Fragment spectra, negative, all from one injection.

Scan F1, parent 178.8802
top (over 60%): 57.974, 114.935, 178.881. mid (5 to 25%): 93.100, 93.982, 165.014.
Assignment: Reads as inorganic or metal-containing ion. This scan alone may not settle the call. Confidence 0.78. Retention 10.0 min. Energy setting: 30.

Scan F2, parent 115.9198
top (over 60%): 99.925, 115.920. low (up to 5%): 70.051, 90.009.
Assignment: Reads as inorganic or metal-containing ion. This scan alone may not settle the call. Confidence 0.78. Retention 10.0 min. Energy setting: 30.

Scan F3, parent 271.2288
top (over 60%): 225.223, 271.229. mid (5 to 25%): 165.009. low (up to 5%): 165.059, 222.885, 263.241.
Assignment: Tentative composition C16H31O3-. Likely class: Fatty Acyls. Confidence 0.86. Retention 10.0 min. Energy setting: 30.
Fragment ions: 225.223 C15H29O- (CH2O2 lost); 271.229 C16H31O3- (precursor)

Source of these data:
Organism or sample type: Homo sapiens
Mass spectrometer: Thermo Q Exactive Orbitrap
Material: cultured cells
Method: negative mode, reversed phase
Time: 24 h
Strain: T24 bladder cancer cell line
Run details: treatment: Hypoxia plus glucose restriction; sample source: T24 cells
Study: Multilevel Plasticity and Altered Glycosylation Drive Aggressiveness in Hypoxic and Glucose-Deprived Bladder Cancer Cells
